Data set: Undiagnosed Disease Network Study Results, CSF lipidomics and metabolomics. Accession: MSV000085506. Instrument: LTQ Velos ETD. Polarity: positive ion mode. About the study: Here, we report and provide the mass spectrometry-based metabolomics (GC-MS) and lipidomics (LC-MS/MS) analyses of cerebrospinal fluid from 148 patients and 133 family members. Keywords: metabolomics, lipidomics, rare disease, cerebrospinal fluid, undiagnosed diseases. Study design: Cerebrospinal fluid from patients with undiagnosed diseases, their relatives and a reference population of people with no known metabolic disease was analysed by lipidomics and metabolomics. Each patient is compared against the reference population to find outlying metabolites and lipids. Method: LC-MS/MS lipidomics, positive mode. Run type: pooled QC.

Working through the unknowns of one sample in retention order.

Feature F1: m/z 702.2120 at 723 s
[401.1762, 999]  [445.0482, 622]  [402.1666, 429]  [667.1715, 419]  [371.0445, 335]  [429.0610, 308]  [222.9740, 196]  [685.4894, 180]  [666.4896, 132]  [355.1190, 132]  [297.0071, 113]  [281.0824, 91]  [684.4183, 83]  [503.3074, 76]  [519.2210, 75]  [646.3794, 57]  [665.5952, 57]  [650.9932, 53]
Reads as siloxane background ion. This scan alone may not settle the call.

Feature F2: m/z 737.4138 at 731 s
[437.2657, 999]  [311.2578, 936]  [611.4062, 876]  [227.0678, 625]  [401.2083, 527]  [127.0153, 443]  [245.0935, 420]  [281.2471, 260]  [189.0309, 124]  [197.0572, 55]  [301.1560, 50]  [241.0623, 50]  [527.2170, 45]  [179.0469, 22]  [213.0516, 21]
Tentative formulas, best first: C43H62O8P+ (score 0.37, explains 100%). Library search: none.

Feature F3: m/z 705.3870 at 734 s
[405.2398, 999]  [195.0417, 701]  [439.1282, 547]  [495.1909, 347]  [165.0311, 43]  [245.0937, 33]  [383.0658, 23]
Tentative formulas, best first: C35H63O10P2+ (score 0.30, explains 100%); C40H59NaO7P+ (score 0.11, explains 100%). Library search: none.

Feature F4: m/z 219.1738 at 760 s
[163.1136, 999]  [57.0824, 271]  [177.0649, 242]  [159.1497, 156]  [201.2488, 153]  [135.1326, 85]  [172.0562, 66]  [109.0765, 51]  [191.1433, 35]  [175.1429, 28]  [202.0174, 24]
Tentative composition C15H23O+. This scan alone may not settle the call. Much of the strong signal is not assigned to this ion.

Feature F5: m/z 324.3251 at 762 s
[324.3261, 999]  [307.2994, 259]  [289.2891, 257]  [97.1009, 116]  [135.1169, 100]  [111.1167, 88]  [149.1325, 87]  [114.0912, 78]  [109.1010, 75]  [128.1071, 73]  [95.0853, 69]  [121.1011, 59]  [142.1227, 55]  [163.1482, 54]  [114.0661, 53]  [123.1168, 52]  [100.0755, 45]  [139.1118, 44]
Likely formula C21H41NO ([M+H]+, ion C21H42NO+). Likely class: Fatty Acyls.
Peak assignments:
- 95.0853 C7H11+
- 97.1009 C7H13+
- 100.0755 C5H10NO+
- 109.1010 C8H13+
- 111.1167 C8H15+
- 114.0912 C6H12NO+
- 121.1011 C9H13+
- 123.1168 C9H15+
- 128.1071 C7H14NO+
- 135.1169 C10H15+
- 139.1118 C9H15O+
- 142.1227 C8H16NO+
- 149.1325 C11H17+
- 163.1482 C12H19+
- 289.2891 C21H37+ loss of H2O + NH3
- 307.2994 C21H39O+ loss of NH3
- 324.3261 C21H42NO+ precursor

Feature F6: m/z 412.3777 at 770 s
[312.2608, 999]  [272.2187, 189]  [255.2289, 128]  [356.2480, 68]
Ion formula C25H50NO3+; adduct and structure open. This scan alone may not settle the call. Much of the strong signal is not assigned to this ion.

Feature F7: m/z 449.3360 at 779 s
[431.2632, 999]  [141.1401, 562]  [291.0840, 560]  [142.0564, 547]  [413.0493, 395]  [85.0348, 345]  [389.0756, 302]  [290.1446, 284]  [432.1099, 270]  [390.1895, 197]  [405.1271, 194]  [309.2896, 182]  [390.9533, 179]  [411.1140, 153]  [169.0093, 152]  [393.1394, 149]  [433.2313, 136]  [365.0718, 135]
Tentative composition C26H45N2O4+. This scan alone may not settle the call. Much of the strong signal is not assigned to this ion.

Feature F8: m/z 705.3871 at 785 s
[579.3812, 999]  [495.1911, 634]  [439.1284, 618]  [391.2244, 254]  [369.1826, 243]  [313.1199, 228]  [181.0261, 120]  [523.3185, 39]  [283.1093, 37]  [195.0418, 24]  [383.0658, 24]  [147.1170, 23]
Tentative formulas, best first: C35H63O10P2+ (score 0.29, explains 100%); C40H59NaO7P+ (score 0.11, explains 100%). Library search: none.

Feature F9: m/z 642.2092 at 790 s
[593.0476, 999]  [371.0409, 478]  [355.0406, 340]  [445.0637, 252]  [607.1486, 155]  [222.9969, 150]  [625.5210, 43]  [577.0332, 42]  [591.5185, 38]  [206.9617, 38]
Reads as siloxane background ion. This scan alone may not settle the call.

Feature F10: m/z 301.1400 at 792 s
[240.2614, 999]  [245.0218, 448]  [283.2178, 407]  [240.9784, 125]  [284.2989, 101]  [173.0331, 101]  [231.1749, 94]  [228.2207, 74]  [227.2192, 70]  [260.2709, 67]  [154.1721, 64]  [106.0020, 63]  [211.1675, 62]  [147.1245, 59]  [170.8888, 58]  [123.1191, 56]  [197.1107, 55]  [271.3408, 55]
Ion formula C16H22NaO4+; adduct and structure open. This ion alone may not settle the call.

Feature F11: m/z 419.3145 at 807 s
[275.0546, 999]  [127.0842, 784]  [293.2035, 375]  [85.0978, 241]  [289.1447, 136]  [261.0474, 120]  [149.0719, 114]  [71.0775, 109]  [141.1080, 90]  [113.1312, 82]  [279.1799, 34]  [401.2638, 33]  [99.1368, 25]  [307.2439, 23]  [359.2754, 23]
Tentative composition C26H43O4+. This scan alone may not settle the call. Much of the strong signal is not assigned to this ion.

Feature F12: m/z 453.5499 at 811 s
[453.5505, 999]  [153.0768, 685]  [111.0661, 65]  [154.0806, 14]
By mass alone: 153.0768 C6H9N4O+, 111.0661 C4H7N4+. No formula scored well. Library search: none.

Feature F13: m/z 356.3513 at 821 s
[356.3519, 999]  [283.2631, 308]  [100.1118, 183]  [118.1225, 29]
Likely 2-(diethylamino)ethyl hexadecanoate, CCCCCCCCCCCCCCCC(=O)OCCN(CC)CC or a close isomer (C22H45NO2, [M+H]+). Likely class: Fatty Acyls.
Possible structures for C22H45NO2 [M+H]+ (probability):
- 2-(diethylamino)ethyl hexadecanoate, CCCCCCCCCCCCCCCC(=O)OCCN(CC)CC, p=0.75
- other, p=0.25
Peak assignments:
- 100.1118 C6H14N+
- 118.1225 C6H16NO+
- 283.2631 C18H35O2+ loss of C4H11N
- 356.3519 C22H46NO2+ precursor

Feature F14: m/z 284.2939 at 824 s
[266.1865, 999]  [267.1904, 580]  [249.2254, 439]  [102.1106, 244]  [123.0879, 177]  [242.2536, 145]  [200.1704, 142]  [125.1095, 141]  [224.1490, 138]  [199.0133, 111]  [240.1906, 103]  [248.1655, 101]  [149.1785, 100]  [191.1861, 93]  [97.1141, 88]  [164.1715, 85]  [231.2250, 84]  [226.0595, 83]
Tentative composition C18H38NO+.

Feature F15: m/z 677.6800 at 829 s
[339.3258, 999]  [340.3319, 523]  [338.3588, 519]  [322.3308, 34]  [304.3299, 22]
Tentative composition C44H87N2O2+. What was isolated is the M+2 isotope of that ion.

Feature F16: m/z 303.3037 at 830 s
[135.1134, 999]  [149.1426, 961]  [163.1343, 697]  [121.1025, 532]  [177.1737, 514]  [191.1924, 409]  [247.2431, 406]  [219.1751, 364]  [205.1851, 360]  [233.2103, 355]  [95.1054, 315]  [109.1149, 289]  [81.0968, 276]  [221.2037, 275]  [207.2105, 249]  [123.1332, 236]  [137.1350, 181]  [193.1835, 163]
Ion formula C22H39+; adduct and structure open. This scan alone may not settle the call. Much of the strong signal is not assigned to this ion.

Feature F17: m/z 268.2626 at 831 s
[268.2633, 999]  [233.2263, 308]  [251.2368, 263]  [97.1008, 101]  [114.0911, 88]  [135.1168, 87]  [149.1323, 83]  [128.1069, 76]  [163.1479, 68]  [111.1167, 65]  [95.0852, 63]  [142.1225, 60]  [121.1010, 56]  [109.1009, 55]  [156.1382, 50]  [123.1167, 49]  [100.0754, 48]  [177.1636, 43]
Likely the lipid FA 17:1 amide (C17H33NO, [M+H]+).
Peak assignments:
- 95.0852 C7H11+
- 97.1008 C7H13+
- 100.0754 C5H10NO+
- 109.1009 C8H13+
- 111.1167 C8H15+
- 114.0911 C6H12NO+
- 121.1010 C9H13+
- 123.1167 C9H15+
- 128.1069 C7H14NO+
- 135.1168 C10H15+
- 142.1225 C8H16NO+
- 156.1382 C9H18NO+
- 233.2263 C17H29+ loss of H2O + NH3
- 251.2368 C17H31O+ loss of NH3
- 268.2633 C17H34NO+ precursor

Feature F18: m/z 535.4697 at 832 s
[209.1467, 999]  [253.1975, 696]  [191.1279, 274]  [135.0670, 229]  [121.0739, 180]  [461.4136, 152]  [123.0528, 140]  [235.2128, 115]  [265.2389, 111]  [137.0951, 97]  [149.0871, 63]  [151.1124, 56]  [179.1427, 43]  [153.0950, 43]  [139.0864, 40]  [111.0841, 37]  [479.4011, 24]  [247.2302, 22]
Ion formula C34H63O4+; adduct and structure open. This scan alone may not settle the call.

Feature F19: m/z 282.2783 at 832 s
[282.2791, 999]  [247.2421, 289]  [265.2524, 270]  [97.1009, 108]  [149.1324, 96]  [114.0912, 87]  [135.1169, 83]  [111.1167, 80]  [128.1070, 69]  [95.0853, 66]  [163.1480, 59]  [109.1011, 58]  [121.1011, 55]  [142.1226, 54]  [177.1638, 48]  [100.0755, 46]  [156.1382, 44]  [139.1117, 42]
Tentatively the lipid FA 18:1 amide (C18H35NO, [M+H]+).
Peak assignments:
- 95.0853 C7H11+
- 97.1009 C7H13+
- 100.0755 C5H10NO+
- 109.1011 C8H13+
- 111.1167 C8H15+
- 114.0912 C6H12NO+
- 121.1011 C9H13+
- 128.1070 C7H14NO+
- 135.1169 C10H15+
- 139.1117 C9H15O+
- 142.1226 C8H16NO+
- 149.1324 C11H17+
- 156.1382 C9H18NO+
- 247.2421 C18H31+ loss of H2O + NH3
- 265.2524 C18H33O+ loss of NH3
- 282.2791 C18H36NO+ precursor

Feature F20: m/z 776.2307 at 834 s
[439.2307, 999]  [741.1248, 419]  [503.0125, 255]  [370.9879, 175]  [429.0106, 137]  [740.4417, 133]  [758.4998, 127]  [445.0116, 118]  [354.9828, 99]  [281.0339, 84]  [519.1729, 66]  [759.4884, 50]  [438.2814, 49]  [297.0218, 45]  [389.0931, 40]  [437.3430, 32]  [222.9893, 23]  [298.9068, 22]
Reads as siloxane background ion. This scan alone may not settle the call.

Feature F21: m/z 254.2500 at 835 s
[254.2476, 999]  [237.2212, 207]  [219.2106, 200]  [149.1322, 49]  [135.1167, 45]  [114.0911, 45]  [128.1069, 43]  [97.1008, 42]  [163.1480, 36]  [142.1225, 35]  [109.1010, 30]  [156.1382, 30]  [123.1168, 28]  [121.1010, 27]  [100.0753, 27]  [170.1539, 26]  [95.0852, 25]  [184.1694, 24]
No formula scored well. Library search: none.

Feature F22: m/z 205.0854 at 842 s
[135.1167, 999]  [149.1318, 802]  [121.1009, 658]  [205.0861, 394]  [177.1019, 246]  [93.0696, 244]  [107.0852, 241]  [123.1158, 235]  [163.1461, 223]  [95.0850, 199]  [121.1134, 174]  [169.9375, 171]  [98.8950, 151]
Ion formula C12H13O3+; adduct and structure open. This scan alone may not settle the call.

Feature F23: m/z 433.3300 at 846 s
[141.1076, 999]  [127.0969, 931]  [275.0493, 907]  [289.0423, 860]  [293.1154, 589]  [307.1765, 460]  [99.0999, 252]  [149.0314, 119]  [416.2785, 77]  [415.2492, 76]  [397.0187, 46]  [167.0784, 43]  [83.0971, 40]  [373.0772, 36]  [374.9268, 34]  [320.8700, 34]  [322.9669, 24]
Ion formula C27H45O4+; adduct and structure open. This scan alone may not settle the call. Much of the strong signal is not assigned to this ion.

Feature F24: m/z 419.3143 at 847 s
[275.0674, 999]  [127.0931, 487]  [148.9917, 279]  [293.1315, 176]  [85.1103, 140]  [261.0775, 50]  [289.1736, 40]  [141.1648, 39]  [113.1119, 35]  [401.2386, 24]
Ion formula C26H43O4+; adduct and structure open. This scan alone may not settle the call. Much of the strong signal is not assigned to this ion.

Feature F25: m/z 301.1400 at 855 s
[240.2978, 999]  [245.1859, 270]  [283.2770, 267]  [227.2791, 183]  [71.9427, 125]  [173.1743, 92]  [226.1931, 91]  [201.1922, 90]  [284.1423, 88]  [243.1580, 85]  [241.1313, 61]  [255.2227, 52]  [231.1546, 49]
Ion formula C16H22NaO4+; adduct and structure open. This ion alone may not settle the call.
